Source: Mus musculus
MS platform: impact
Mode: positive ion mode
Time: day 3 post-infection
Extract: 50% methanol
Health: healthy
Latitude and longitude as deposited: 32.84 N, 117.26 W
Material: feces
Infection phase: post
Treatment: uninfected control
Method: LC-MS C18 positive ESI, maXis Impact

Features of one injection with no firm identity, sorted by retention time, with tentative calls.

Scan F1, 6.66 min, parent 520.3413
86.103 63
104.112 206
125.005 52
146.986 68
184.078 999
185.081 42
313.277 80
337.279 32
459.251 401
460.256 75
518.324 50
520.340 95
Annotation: Tentatively the lipid LPC 18:2 (C26H50NO7P, [M+H]+).
Peak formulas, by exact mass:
- 520.340: precursor
- 313.277: C19H37O3+
- 184.078: C12H10NO+
- 146.986: C4H4O4P+

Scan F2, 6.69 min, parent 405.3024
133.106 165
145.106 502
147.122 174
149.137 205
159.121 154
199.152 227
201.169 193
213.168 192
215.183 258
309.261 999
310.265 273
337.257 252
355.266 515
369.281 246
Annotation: Composition C25H41O4+; not identified further. This scan alone may not settle the call. Much of the strong signal is not assigned to this ion.

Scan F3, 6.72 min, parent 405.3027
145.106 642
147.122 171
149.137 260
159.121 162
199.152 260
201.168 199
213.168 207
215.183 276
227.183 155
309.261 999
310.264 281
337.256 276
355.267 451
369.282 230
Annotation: Composition C25H41O4+; not identified further. This scan alone may not settle the call. Much of the strong signal is not assigned to this ion.

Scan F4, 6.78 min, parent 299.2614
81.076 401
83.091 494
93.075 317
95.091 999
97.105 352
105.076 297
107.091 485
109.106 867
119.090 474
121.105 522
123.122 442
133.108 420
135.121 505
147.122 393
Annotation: Best ion formula, uncertain: C18H35O3+. This scan alone may not settle the call. Much of the strong signal is not assigned to this ion.

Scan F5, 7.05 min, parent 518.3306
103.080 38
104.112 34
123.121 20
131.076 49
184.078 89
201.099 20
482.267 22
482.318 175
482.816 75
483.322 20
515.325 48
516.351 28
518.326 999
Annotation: Best ion formula, uncertain: C26H49NO7P+. This scan alone may not settle the call.

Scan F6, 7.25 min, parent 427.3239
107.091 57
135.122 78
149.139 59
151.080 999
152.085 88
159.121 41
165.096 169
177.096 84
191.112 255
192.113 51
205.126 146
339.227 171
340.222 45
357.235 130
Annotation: Best ion formula, uncertain: C28H43O3+. Much of the strong signal is not assigned to this ion.

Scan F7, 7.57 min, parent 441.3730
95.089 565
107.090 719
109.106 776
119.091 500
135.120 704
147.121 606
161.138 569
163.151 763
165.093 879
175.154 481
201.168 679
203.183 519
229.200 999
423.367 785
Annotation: Composition C30H49O2+; not identified further. Much of the strong signal is not assigned to this ion.

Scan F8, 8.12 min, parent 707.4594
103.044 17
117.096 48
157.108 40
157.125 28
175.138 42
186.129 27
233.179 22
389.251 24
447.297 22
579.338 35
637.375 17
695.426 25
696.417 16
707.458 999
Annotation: Best ion formula, uncertain: C34H68NaO13+. This scan alone may not settle the call.

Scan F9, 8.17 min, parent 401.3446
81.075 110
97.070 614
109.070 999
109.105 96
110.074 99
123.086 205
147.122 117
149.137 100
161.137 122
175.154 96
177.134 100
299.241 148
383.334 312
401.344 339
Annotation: Ion C27H45O2+, likely [M+H]+ of C27H44O2; structure open. Much of the strong signal is not assigned to this ion.

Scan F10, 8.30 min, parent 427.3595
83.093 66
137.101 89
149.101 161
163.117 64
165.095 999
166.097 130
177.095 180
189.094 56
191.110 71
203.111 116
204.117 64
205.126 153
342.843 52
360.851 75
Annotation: Composition C29H47O2+; not identified further. This scan alone may not settle the call. Much of the strong signal is not assigned to this ion.

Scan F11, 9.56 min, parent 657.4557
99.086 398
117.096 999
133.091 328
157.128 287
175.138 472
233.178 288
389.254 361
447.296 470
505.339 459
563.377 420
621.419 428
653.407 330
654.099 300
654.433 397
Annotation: Best ion formula, uncertain: C34H66NaO10+. The call may need more than this one scan. Much of the strong signal is not assigned to this ion.
